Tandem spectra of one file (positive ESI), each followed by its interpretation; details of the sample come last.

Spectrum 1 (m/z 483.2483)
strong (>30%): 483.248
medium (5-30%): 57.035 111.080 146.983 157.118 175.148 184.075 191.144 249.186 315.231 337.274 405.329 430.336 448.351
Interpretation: No formula scored well. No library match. tR 678 s.

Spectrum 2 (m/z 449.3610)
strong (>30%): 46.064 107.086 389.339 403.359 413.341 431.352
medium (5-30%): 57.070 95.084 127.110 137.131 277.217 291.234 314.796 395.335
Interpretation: Tentative composition C28H49O4+. tR 680 s.

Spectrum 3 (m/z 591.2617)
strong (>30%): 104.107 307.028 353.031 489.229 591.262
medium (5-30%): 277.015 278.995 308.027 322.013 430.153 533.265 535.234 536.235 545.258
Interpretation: Small ions: 104.107 C5H14NO+. Often a marker: 104.107 (choline); isomers are possible. No formula scored well. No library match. tR 686 s.

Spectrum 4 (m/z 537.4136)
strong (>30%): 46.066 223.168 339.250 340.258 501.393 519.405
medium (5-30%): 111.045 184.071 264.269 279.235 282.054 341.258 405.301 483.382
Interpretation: Small ions: 46.066 C2H8N+. No formula scored well. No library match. tR 694 s.

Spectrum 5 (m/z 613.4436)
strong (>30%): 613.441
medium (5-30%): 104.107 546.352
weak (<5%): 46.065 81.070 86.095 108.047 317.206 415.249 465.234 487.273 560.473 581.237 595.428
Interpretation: Small ions: 104.107 C5H14NO+, 86.095 C5H12N+, 81.070 C6H9+, 46.065 C2H8N+. Often a marker: 104.107 (choline); isomers are possible. No formula scored well. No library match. tR 715 s.

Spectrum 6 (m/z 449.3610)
strong (>30%): 90.976 381.296 [C23H41O4+ loss of C5H8] 413.340 [C28H45O2+ loss of 2 H2O] 449.359 [C28H49O4+ (precursor)]
medium (5-30%): 81.070 [C6H9+] 97.100 [C7H13+] 109.100 [C8H13+] 121.100 [C9H13+] 329.242 382.304 389.339 [C26H45O2+ loss of C2H4O2] 403.359 414.341 431.350 [C28H47O3+ loss of H2O]
Interpretation: Tentative composition C28H49O4+. Estimated probability 0.83. tR 717 s.

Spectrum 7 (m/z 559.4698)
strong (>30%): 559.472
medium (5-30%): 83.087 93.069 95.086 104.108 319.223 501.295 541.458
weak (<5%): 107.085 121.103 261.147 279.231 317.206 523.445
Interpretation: Mass differences fit H2O to 541.458, 2 H2O to 523.445. Small ions: 107.085 C8H11+, 95.086 C7H11+, 93.069 C7H9+. No formula scored well. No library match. tR 723 s.

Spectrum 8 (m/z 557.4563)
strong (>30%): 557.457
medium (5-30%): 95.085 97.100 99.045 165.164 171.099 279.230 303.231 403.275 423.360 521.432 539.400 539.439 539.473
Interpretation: Composition C36H61O4+; not identified further. tR 737 s.

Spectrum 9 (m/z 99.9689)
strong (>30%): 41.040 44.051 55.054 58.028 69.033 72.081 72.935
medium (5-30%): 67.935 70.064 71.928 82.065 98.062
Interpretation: No formula scored well. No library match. tR 747 s.

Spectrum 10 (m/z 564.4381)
strong (>30%): 104.107 [C5H14NO+] 564.438 [C30H63NO6P+ (precursor)]
medium (5-30%): 184.072 [C5H15NO4P+]
weak (<5%): 46.066 [C2H8N+] 86.096 [C5H12N+] 88.113 [C5H14N+] 105.109 137.094 401.340 [C27H45O2+]
Interpretation: Probably LPC O-22:1, C30H62NO6P, as [M+H]+. Estimated probability 0.73. tR 755 s.

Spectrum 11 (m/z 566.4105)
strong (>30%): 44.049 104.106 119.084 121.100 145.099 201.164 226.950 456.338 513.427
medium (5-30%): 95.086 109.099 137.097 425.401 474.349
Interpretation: Small ions: 121.100 C9H13+, 104.106 C5H14NO+, 95.086 C7H11+, 44.049 C2H6N+. Often a marker: 104.106 (choline); isomers are possible. No formula scored well. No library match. tR 764 s.

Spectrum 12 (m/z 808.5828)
strong (>30%): 184.072 [C5H15NO4P+] 790.569 [C46H81NO7P+ loss of H2O] 808.575 [C46H83NO8P+ (precursor)]
medium (5-30%): 625.511 740.537 749.502 [C43H74O8P+ loss of C3H9N] 791.573
weak (<5%): 81.069 [C6H9+] 86.095 [C5H12N+] 90.975 146.981 315.184 649.516 741.549
Interpretation: Ion C46H83NO8P+, likely [M+H]+ of C46H82NO8P; structure open. Estimated probability 0.89. tR 768 s.

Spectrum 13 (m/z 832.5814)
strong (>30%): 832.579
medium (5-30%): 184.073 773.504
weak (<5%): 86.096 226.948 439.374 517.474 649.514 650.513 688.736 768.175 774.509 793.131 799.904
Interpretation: Mass differences fit C3H9N to 773.504. Small ions: 86.096 C5H12N+. No formula scored well. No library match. tR 772 s.

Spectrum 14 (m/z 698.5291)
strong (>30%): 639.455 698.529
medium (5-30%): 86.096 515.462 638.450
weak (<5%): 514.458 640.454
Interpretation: Mass differences fit C3H9N to 639.455. Small ions: 86.096 C5H12N+. Often a marker: 86.096 (leucine or isoleucine immonium); isomers are possible. No formula scored well. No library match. tR 775 s.

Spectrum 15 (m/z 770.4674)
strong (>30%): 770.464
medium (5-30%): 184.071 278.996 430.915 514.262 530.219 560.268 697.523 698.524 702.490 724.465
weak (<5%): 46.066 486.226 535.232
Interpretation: Small ions: 46.066 C2H8N+. No formula scored well. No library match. tR 778 s.

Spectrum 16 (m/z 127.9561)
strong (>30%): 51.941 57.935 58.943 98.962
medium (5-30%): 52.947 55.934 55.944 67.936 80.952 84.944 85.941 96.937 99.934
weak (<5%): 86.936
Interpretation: Likely inorganic or metal-containing ion. Estimated probability 0.80. tR 808 s.

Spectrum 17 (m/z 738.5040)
strong (>30%): 738.505 [C39H74NNaO8P+ (precursor)]
medium (5-30%): 164.008 [C2H8NNaO4P+] 597.487 695.464
weak (<5%): 74.096 [C4H12N+] 86.096 [C5H12N+] 120.965 193.161 465.387 [C27H54NaO4+] 568.495 575.497 696.458 [C36H68NNaO8P+ loss of C3H6] 696.485 [C37H72NNaO7P+ loss of C2H2O] 725.556
Interpretation: Ion C39H74NNaO8P+, likely [M+Na]+ of C39H74NO8P; structure open. Likely class: Glycerophospholipids. Estimated probability 0.89. tR 812 s.

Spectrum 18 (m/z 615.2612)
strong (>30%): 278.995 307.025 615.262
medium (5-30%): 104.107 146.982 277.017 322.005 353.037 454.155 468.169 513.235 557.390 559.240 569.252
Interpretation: Mass differences fit CH2O2 to 569.252. Small ions: 104.107 C5H14NO+. Often a marker: 104.107 (choline); isomers are possible. No formula scored well. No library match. tR 816 s.

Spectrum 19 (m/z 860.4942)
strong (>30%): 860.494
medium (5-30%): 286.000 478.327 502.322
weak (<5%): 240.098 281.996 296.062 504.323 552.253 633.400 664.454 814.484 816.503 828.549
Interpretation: Mass differences fit CO2 to 816.503, CH2O2 to 814.484. No formula scored well. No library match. tR 830 s.

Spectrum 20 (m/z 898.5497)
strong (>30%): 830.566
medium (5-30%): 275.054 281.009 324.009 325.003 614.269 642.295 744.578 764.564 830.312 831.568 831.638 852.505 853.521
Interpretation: Mass differences fit C2H6O to 852.505. No formula scored well. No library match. tR 847 s.

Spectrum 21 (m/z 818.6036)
strong (>30%): 184.073 [C5H15NO4P+] 818.604 [C48H85NO7P+ (precursor)]
Interpretation: Probably PC O-40:7, C48H84NO7P, as [M+H]+. Estimated probability 0.82. tR 853 s.

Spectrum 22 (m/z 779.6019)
strong (>30%): 779.602 [C43H85N2NaO6P+ (precursor)]
medium (5-30%): 86.097 184.072 596.536 720.527 [C40H76NNaO6P+ loss of C3H9N] 721.533
weak (<5%): 71.049 [C4H7O+] 146.981 [C2H5NaO4P+] 478.331 479.339 504.343 505.349 651.435 721.473
Interpretation: Ion C43H85N2NaO6P+, likely [M+Na]+ of C43H85N2O6P; structure open. Likely class: Sphingolipids. Estimated probability 0.77. tR 858 s.

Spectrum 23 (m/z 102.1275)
strong (>30%): 46.066 [C2H8N+ loss of C4H8] 58.066 [C3H8N+ loss of C3H8] 74.097 [C4H12N+ loss of C2H4] 102.127 [C6H16N+ (precursor)]
medium (5-30%): 44.049 [C2H6N+ loss of C4H10] 46.027 57.936 67.935 72.082 72.937 73.934 85.940
Interpretation: [M+H]+ of C6H15N; a weak lead is Triethylamine, CCN(CC)CC or something close to it. Estimated probability 0.50. tR 886 s.
Chance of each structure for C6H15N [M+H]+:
  Triethylamine, CCN(CC)CC (0.47)
  something else (0.53)

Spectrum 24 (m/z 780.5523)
strong (>30%): 780.551 [C42H80NNaO8P+ (precursor)]
medium (5-30%): 86.096 [C5H12N+] 184.071 597.483 639.571 640.571 721.476 [C39H71NaO8P+ loss of C3H9N]
weak (<5%): 57.071 [C4H9+] 135.105 146.979 468.340 575.490 695.460 [C37H69NaO8P+ loss of C5H11N] 722.483 [C39H72NaO8P+•]
Interpretation: Probably PC 34:2, C42H80NO8P, as [M+Na]+. Estimated probability 0.75. tR 889 s.

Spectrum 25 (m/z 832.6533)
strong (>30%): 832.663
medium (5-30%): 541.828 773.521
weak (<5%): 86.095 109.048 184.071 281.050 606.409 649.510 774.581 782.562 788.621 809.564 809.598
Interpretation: Small ions: 109.048 C3H9O4+, 86.095 C5H12N+. No formula scored well. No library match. tR 911 s.

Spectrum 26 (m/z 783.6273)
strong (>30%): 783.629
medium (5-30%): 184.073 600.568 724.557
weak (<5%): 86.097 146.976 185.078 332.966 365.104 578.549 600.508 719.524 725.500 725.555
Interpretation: Tentative composition C43H87N2NaO6P+. The selected precursor is its M+2 isotope peak. Estimated probability 0.53. tR 928 s.

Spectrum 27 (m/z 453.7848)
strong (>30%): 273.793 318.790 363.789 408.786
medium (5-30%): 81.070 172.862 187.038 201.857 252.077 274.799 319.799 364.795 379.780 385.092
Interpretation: Likely inorganic or metal-containing ion. Estimated probability 0.80. tR 938 s.

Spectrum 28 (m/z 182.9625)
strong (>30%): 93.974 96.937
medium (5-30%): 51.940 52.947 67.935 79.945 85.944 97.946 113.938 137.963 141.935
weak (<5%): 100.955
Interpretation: Likely inorganic or metal-containing ion. Estimated probability 0.80. tR 940 s.

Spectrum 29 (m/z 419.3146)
strong (>30%): 57.070 [C4H9+] 71.086 [C5H11+] 85.102 [C6H13+] 149.023 [C8H5O3+]
medium (5-30%): 43.055 [C3H7+] 162.951 308.986 328.144 368.801 369.798 410.309
weak (<5%): 168.034 248.831 325.803
Interpretation: Ion C26H43O4+, likely [M+H]+ of C26H42O4; structure open. Estimated probability 0.95. tR 943 s.
Chance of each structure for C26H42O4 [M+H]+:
  Diisononyl phthalate, CC(C)CCCCCCOC(=O)c1ccccc1C(=O)OCCCCCCC(C)C (0.30)
  Bis(3,5,5-trimethylhexyl) phthalate, CC(CCOC(=O)c1ccccc1C(=O)OCCC(C)CC(C)(C)C)CC(C)(C)C (0.05)
  bis(2,4-dimethylheptyl) benzene-1,2-dicarboxylate, CCCC(C)CC(C)COC(=O)c1ccccc1C(=O)OCC(C)CC(C)CCC (0.03)
  something else (0.62)

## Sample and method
Species: Homo sapiens
Acquired on: 6545 Q-TOF LC/MS
Method: reversed-phase LC
Dose: 5 uL injection
Data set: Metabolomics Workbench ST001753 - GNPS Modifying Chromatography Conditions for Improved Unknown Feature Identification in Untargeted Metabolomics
Keywords: GNPS
MassIVE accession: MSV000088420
